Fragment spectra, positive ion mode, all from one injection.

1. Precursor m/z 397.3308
strong (>30%): 379.3195 [C24H43O3+] 81.0699 [C6H9+] 99.0803 [C6H11O+] 95.0853 [C7H11+] 109.1010 [C8H13+] 245.2258 117.0908 [C6H13O2+] 263.2362 [C18H31O+]
medium (5-30%): 83.0855 [C6H11+] 121.1009 123.1165 [C9H15+] 97.1010 [C7H13+] 133.1009 93.0698 [C7H9+]
Assignment: Likely the lipid MG 21:2 (C24H44O4, [M+H]+). RT 10.6 min.

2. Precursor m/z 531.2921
strong (>30%): 531.2911 [precursor]
medium (5-30%): 513.2772 119.0853 [C9H11+] 81.0699 [C6H9+] 95.0852 [C7H11+] 109.0648 [C7H9O+] 107.0854 [C8H11+]
weak (<5%): 135.0801 [C9H11O+] 121.1010 133.1008 317.2089 [C18H30NaO3+] 143.0849 [C11H11+] 91.0540 [C7H7+] 93.0700 [C7H9+]
Assignment: Likely formula C28H44O8 ([M+Na]+, ion C28H44NaO8+). This scan alone may not settle the call. RT 10.6 min.

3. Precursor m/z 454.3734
strong (>30%): 89.0596 [C4H9O2+] 133.0857
medium (5-30%): 283.1732 177.1129 109.1010 [C8H13+] 107.0854 [C8H11+] 95.0855 [C7H11+] 119.0853 [C9H11+] 85.1013 [C6H13+] 81.0700 [C6H9+] 437.3488 121.1010 93.0698 [C7H9+] 133.1012
Assignment: Likely formula C23H48O7 ([M+NH4]+, ion C23H52NO7+). Class: Organooxygen compounds. This scan alone may not settle the call. RT 10.6 min.
Chance of each structure for C23H48O7 [M+NH4]+: CCCCCCCCCCCOCCOCCOCCOCCOCCOCCO (8%) | CCCCCCCCCCOCC(C)OCCOCCOCCOCCOCCO (in silico) (8%) | other (84%)

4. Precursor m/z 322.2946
strong (>30%): 89.0596 151.0962 [C6H15O4+]
medium (5-30%): 133.0856 305.2680 [C17H37O4+] 85.1011 [C6H13+] 107.0701 [C4H11O3+]
weak (<5%): 243.2315 97.1011 99.1168
Assignment: [M+NH4]+ of C17H36O4; a weak lead is 2-[2-(2-undecoxyethoxy)ethoxy]ethanol, CCCCCCCCCCCOCCOCCOCCO or something close to it. Class: Organooxygen compounds. RT 10.6 min.
Chance of each structure for C17H36O4 [M+NH4]+: 2-[2-(2-undecoxyethoxy)ethoxy]ethanol, CCCCCCCCCCCOCCOCCOCCO (69%) | 2-[2-[2-(9-methyldecoxy)ethoxy]ethoxy]ethanol, CC(C)CCCCCCCCOCCOCCOCCO (7%) | other (24%)

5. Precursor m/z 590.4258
strong (>30%): 89.0596 133.0857 291.2308 [C19H31O2+] 121.0645 [C8H9O+] 149.0958 [C10H13O+]
medium (5-30%): 177.1122 247.2052 [C17H27O+] 85.1011 [C6H13+] 165.0908 [C10H13O2+] 573.3998 [C31H57O9+] 147.0802 [C10H11O+] 335.2574 87.0439 [C4H7O2+] 109.1009 [C8H13+]
Assignment: [M+NH4]+ of C31H56O9; a weak lead is CCCCCCCCCc1ccc(OCCOCCOCCOCCOCCOCCOCCOCCO)cc1 or something close to it. Class: Phenol ethers. RT 10.6 min.
Chance of each structure for C31H56O9 [M+NH4]+: CCCCCCCCCc1ccc(OCCOCCOCCOCCOCCOCCOCCOCCO)cc1 (30%) | CCCCCCC(C)(C)c1ccc(OCCOCCOCCOCCOCCOCCOCCOCCO)cc1 (20%) | other (50%)

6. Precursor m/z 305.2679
strong (>30%): 80.0495 287.2358 109.1011 [C8H13+] 107.0854 [C8H11+] 81.0528 95.0854 [C7H11+] 81.0699 [C6H9+] 89.0596
medium (5-30%): 119.0852 [C9H11+] 133.1008 93.0699 [C7H9+] 121.1010 161.1323 [C12H17+] 105.0694 [C8H9+]
Assignment: Likely formula C17H36O4 ([M+H]+, ion C17H37O4+). Class: Organooxygen compounds. This scan alone may not settle the call. RT 10.7 min.
Chance of each structure for C17H36O4 [M+H]+: 2-[2-(2-undecoxyethoxy)ethoxy]ethanol, CCCCCCCCCCCOCCOCCOCCO (49%) | 2-[2-[2-(8-methyldecoxy)ethoxy]ethoxy]ethanol, CCC(C)CCCCCCCOCCOCCOCCO (3%) | 2-[2-[2-(2-methyldecoxy)ethoxy]ethoxy]ethanol, CCCCCCCCC(C)COCCOCCOCCO (3%) | other (45%)

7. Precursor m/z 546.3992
strong (>30%): 89.0596 133.0856 291.2311 [C19H31O2+] 121.0646 [C8H9O+]
medium (5-30%): 165.0906 [C10H13O2+] 247.2048 [C17H27O+] 177.1120 529.3726 [C29H53O8+] 85.1011 [C6H13+] 403.2325 [C20H35O8+] 147.0801 [C10H11O+] 209.1164 [C12H17O3+] 87.0440 [C4H7O2+] 93.0698 [C7H9+]
Assignment: [M+NH4]+ of C29H52O8; a weak lead is CCCCCCCCCc1ccc(OCCOCCOCCOCCOCCOCCOCCO)cc1 or something close to it. Class: Benzene and substituted derivatives. RT 10.7 min.
Chance of each structure for C29H52O8 [M+NH4]+: CCCCCCCCCc1ccc(OCCOCCOCCOCCOCCOCCOCCO)cc1 (22%) | CCCCCCC(C)(C)c1ccc(OCCOCCOCCOCCOCCOCCOCCO)cc1 (18%) | other (60%)

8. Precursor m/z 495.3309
strong (>30%): 427.2831 [C27H39O4+] 85.0647 [C5H9O+] 409.2726 [C27H37O3+]
medium (5-30%): 81.0697 [C6H9+] 109.1009 [C8H13+] 355.2257 95.0853 [C7H11+] 111.0801 [C7H11O+] 299.2001 399.2884 [C26H39O3+] 167.1066 [C10H15O2+] 107.0852 [C8H11+] 121.1010 149.0962 [C10H13O+]
Assignment: Likely formula C28H46O7 ([M+H]+, ion C28H47O7+). RT 10.7 min.

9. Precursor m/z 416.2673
strong (>30%): 89.0596 [C4H9O2+] 319.2835 [C18H39O4+] 151.0963 [C6H15O4+] 133.0857
medium (5-30%): 85.1012 [C6H13+] 107.0701 [C4H11O3+]
weak (<5%): 257.2467 [C16H33O2+] 97.1010 99.1165
Assignment: [M+NH4]+ of C18H38O7S; probably 2-[2-(2-dodecoxyethoxy)ethoxy]ethyl hydrogen sulfate, CCCCCCCCCCCCOCCOCCOCCOS(=O)(=O)O or a near isomer. Class: Organic sulfuric acids and derivatives. RT 10.7 min.
Chance of each structure for C18H38O7S [M+NH4]+: 2-[2-(2-dodecoxyethoxy)ethoxy]ethyl hydrogen sulfate, CCCCCCCCCCCCOCCOCCOCCOS(=O)(=O)O (70%) | other (30%)

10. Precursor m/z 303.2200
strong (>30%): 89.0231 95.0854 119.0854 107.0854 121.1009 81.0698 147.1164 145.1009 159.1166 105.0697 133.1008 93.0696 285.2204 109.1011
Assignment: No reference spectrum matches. No confident formula. Small ions: 109.1011 C8H13+, 95.0854 C7H11+, 93.0696 C7H9+, 89.0231 C3H5O3+, 81.0698 C6H9+. RT 10.8 min.

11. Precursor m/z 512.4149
strong (>30%): 89.0596 [C4H9O2+] 133.0857
medium (5-30%): 177.1120 [C8H17O4+] 85.1011 [C6H13+] 495.3885 [C26H55O8+] 327.2001 [C14H31O8+] 257.2469 [C16H33O2+] 87.0440 [C4H7O2+] 301.2733 117.0909 [C6H13O2+] 105.0698 [C8H9+] 385.2932 95.0854 [C7H11+] 97.1010 [C7H13+]
Assignment: [M+NH4]+ of C26H54O8; a weak lead is Dodecylheptaglycol, CCCCCCCCCCCCOCCOCCOCCOCCOCCOCCOCCO or something close to it. Class: Organooxygen compounds. RT 10.9 min.
Chance of each structure for C26H54O8 [M+NH4]+: Dodecylheptaglycol, CCCCCCCCCCCCOCCOCCOCCOCCOCCOCCOCCO (69%) | other (31%)

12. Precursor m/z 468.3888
strong (>30%): 89.0596 133.0857
medium (5-30%): 451.3620 [C24H51O7+] 177.1118 85.1011 [C6H13+] 283.1743 [C12H27O7+] 257.2469 [C16H33O2+]
weak (<5%): 97.1010 117.0908 301.2724 111.1167 195.1222 87.0440 99.1166
Assignment: Likely formula C24H50O7 ([M+NH4]+, ion C24H54NO7+). Class: Organooxygen compounds. RT 10.9 min.
Chance of each structure for C24H50O7 [M+NH4]+: Hexaethylene glycol monododecyl ether, CCCCCCCCCCCCOCCOCCOCCOCCOCCOCCO (38%) | CCCCCCCCCCC(C)OCCOCCOCCOCCOCCOCCO (in silico) (5%) | other (57%)

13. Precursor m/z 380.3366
strong (>30%): 89.0596 133.0856 195.1222 [C8H19O5+] 363.3099 [C20H43O5+]
medium (5-30%): 85.1011 [C6H13+] 177.1118 107.0700 [C4H11O3+] 151.0962 [C6H15O4+]
weak (<5%): 348.2607 257.2468 339.1568 97.1010
Assignment: [M+NH4]+ of C20H42O5; probably 3,6,9,12-Tetraoxatetracosan-1-ol, CCCCCCCCCCCCOCCOCCOCCOCCO or a near isomer. Class: Organooxygen compounds. RT 10.9 min.
Chance of each structure for C20H42O5 [M+NH4]+: 3,6,9,12-Tetraoxatetracosan-1-ol, CCCCCCCCCCCCOCCOCCOCCOCCO (83%) | 2-[2-[2-[2-(3-methylundecoxy)ethoxy]ethoxy]ethoxy]ethanol, CCCCCCCCC(C)CCOCCOCCOCCOCCO (6%) | other (11%)

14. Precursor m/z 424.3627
strong (>30%): 89.0596 133.0856
medium (5-30%): 407.3358 [C22H47O6+] 239.1484 [C10H23O6+] 85.1011 [C6H13+] 177.1118 257.2468
weak (<5%): 151.0962 [C6H15O4+] 97.1010 195.1223 111.1166 301.2726 99.1166 107.0701
Assignment: [M+NH4]+ of C22H46O6; probably Laureth-5, CCCCCCCCCCCCOCCOCCOCCOCCOCCO or a near isomer. Class: Organooxygen compounds. RT 10.9 min.
Chance of each structure for C22H46O6 [M+NH4]+: Laureth-5, CCCCCCCCCCCCOCCOCCOCCOCCOCCO (82%) | other (18%)

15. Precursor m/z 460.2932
strong (>30%): 363.3098 [C20H43O5+] 89.0596 [C4H9O2+] 195.1222 [C8H19O5+] 133.0856
medium (5-30%): 85.1011 [C6H13+] 177.1118 [C8H17O4+] 107.0701 [C4H11O3+] 151.0962 [C6H15O4+]
weak (<5%): 257.2473 [C16H33O2+] 97.1011 111.1165
Assignment: [M+NH4]+ of C20H42O8S; probably CCCCCCCCCCCCOCCOCCOCCOCCOS(=O)(=O)O or a near isomer. Class: Organic sulfuric acids and derivatives. RT 10.9 min.
Chance of each structure for C20H42O8S [M+NH4]+: CCCCCCCCCCCCOCCOCCOCCOCCOS(=O)(=O)O (75%) | other (25%)

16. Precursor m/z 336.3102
strong (>30%): 89.0596 151.0963 [C6H15O4+]
medium (5-30%): 133.0857 95.0853 [C7H11+] 319.2820 85.1011 [C6H13+] 81.0699 [C6H9+] 83.0855 [C6H11+] 109.1010 [C8H13+] 97.1010 [C7H13+] 301.2879 121.1009 123.1165 [C9H15+] 107.0701 [C4H11O3+]
Assignment: [M+NH4]+ of C18H38O4; probably Triethylene Glycol Monododecyl Ether, CCCCCCCCCCCCOCCOCCOCCO or a near isomer. Class: Organooxygen compounds. RT 10.9 min.
Chance of each structure for C18H38O4 [M+NH4]+: Triethylene Glycol Monododecyl Ether, CCCCCCCCCCCCOCCOCCOCCO (78%) | 2-[2-[2-(3-methylundecoxy)ethoxy]ethoxy]ethanol, CCCCCCCCC(C)CCOCCOCCOCCO (3%) | other (19%)

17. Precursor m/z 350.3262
strong (>30%): 151.0963 [C6H15O4+] 89.0596 85.1011 [C6H13+]
medium (5-30%): 133.0857 333.2998 [C19H41O4+]
weak (<5%): 107.0701 [C4H11O3+] 99.1166 113.1322 273.2203
Assignment: [M+NH4]+ of C19H40O4; a weak lead is 2-[2-(2-tridecoxyethoxy)ethoxy]ethanol, CCCCCCCCCCCCCOCCOCCOCCO or something close to it. Class: Organooxygen compounds. RT 10.9 min.
Chance of each structure for C19H40O4 [M+NH4]+: 2-[2-(2-tridecoxyethoxy)ethoxy]ethanol, CCCCCCCCCCCCCOCCOCCOCCO (57%) | other (43%)

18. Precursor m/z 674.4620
strong (>30%): 267.1220 [C14H19O5+] 323.1845 [C18H27O5+] 415.1742 527.2991 471.2368
medium (5-30%): 163.1114 [C11H15O+] 433.1847 [C23H29O8+] 489.2472 [C27H37O8+] 107.0489 [C7H7O+ hydroxybenzyl] 219.1740 [C15H23O+ (piece *Cc1cc(C(C)(C)C)c(O)c(C(C)(C)C)c1)] 149.0594 [C9H9O2+] 83.0491 [C5H7O+] 545.3093 [C31H45O8+] 161.0807 [C7H13O4+]
Assignment: [M+NH4]+ of C39H60O8, probably CC(C)(C)c1cc(CCC(=O)OCC(CO)(CO)COC(=O)CCc2cc(C(C)(C)C)c(O)c(C(C)(C)C)c2)cc(C(C)(C)C)c1O. Class: Benzene and substituted derivatives. RT 11.0 min.
Chance of each structure for C39H60O8 [M+NH4]+: CC(C)(C)c1cc(CCC(=O)OCC(CO)(CO)COC(=O)CCc2cc(C(C)(C)C)c(O)c(C(C)(C)C)c2)cc(C(C)(C)C)c1O (77%) | other (23%)

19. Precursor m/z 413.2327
strong (>30%): 109.1010 [C8H13+] 81.0698 [C6H9+] 413.2302 [precursor] 395.2976 95.0854 [C7H11+] 107.0852 [C8H11+] 147.1164 [C11H15+] 119.0850 [C9H11+] 121.1012 145.1008 159.1168 [C12H15+] 93.0699 [C7H9+] 105.0698 [C8H9+] 133.1009
Assignment: Best ion formula, uncertain: C20H38NaO5S+. This scan alone may not settle the call. RT 11.0 min.

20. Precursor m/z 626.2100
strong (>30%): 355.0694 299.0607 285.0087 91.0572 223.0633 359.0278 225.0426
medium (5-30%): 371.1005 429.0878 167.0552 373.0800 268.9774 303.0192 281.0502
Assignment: Likely siloxane background ion. RT 11.0 min.

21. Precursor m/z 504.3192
strong (>30%): 407.3358 [C22H47O6+] 89.0596 [C4H9O2+] 133.0856
medium (5-30%): 239.1484 [C10H23O6+] 85.1011 [C6H13+] 177.1118 [C8H17O4+] 257.2468 [C16H33O2+]
weak (<5%): 151.0963 [C6H15O4+] 97.1011 301.2726 195.1223 424.3610 99.1167 111.1166
Assignment: [M+NH4]+ of C22H46O9S; probably C12-alkyl-5-ethoxy-sulfate, CCCCCCCCCCCCOCCOCCOCCOCCOCCOS(=O)(=O)O or a near isomer. Class: Organic sulfuric acids and derivatives. RT 11.0 min.
Chance of each structure for C22H46O9S [M+NH4]+: C12-alkyl-5-ethoxy-sulfate, CCCCCCCCCCCCOCCOCCOCCOCCOCCOS(=O)(=O)O (74%) | other (26%)

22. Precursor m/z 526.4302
strong (>30%): 89.0596 133.0857 227.2003 [C14H27O2+] 76.0394
medium (5-30%): 284.2208 [C16H30NO3+] 177.1119 85.1011 [C6H13+] 509.4034 [C27H57O8+] 121.1009 81.0698 [C6H9+] 109.1011 [C8H13+] 95.0855 [C7H11+] 83.0854 [C6H11+] 327.2009 [C14H31O8+]
Assignment: Best ion formula, uncertain: C27H60NO8+. This scan alone may not settle the call. RT 11.1 min.

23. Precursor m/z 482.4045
strong (>30%): 89.0596 133.0856 227.2002 [C14H27O2+]
medium (5-30%): 465.3785 [C25H53O7+] 177.1122 283.1729 85.1011 [C6H13+] 95.0853 [C7H11+] 109.1010 [C8H13+] 107.0854 [C8H11+] 81.0700 [C6H9+] 105.0698 [C8H9+] 83.0856 [C6H11+] 93.0697 [C7H9+]
Assignment: Likely formula C25H52O7 ([M+NH4]+, ion C25H56NO7+). Class: Organooxygen compounds. This scan alone may not settle the call. RT 11.1 min.
Chance of each structure for C25H52O7 [M+NH4]+: CCCCCCCCCCCCCOCCOCCOCCOCCOCCOCCO (30%) | CC(C)CCCCCCCCCCOCCOCCOCCOCCOCCOCCO (11%) | other (59%)

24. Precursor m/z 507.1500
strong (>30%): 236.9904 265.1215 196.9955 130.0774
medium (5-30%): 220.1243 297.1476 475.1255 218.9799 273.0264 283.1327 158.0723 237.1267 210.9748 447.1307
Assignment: Likely calcium adduct ion: CaC15H35N2O12S+. RT 11.1 min.

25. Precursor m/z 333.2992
strong (>30%): 89.0596 151.0963 [C6H15O4+]
medium (5-30%): 85.1011 [C6H13+] 249.1845 133.0859 95.0855 [C7H11+] 81.0699 [C6H9+] 107.0852 [C8H11+] 83.0855 [C6H11+] 93.0698 [C7H9+] 121.1013 109.1010 [C8H13+] 203.1269 107.0700 [C4H11O3+]
Assignment: [M+H]+ of C19H40O4; a weak lead is 2-[2-(2-tridecoxyethoxy)ethoxy]ethanol, CCCCCCCCCCCCCOCCOCCOCCO or something close to it. Class: Organooxygen compounds. RT 11.1 min.
Chance of each structure for C19H40O4 [M+H]+: 2-[2-(2-tridecoxyethoxy)ethoxy]ethanol, CCCCCCCCCCCCCOCCOCCOCCO (27%) | other (73%)

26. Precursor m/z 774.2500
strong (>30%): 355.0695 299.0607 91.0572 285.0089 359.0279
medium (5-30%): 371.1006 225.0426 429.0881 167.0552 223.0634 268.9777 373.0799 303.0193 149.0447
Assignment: Likely siloxane background ion. RT 11.1 min.

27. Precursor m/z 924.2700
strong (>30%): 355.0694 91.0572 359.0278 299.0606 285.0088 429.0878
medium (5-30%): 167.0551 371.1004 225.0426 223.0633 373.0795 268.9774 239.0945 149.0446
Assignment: Likely siloxane background ion. RT 11.2 min.

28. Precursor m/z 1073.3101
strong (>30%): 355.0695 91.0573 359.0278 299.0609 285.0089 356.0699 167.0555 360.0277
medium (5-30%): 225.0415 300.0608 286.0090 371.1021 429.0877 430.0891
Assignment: Likely siloxane background ion. RT 11.2 min.

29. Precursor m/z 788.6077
strong (>30%): 173.1532 [C10H21O2+] 115.1115 [C7H15O+] 117.0908 [C6H13O2+]
medium (5-30%): 101.0959 [C6H13O+] 231.1964
weak (<5%): 175.1322 97.1010 81.0700 95.0855 299.0598 157.1223 447.3478 184.0741 233.1740
Assignment: Likely formula C40H82O13 ([M+NH4]+, ion C40H86NO13+). Class: Organooxygen compounds. RT 11.3 min.
Chance of each structure for C40H82O13 [M+NH4]+: CCCCOCC(C)OCC(C)OCC(C)OCC(C)OCC(C)OCC(C)OCC(C)OCC(C)OCC(C)OCC(C)OCC(C)OCC(C)O (49%) | CCCCOC(C)COC(C)COC(C)COC(C)COC(C)COC(C)COC(C)COC(C)COC(C)COC(C)COC(C)COC(C)CO (15%) | other (36%)
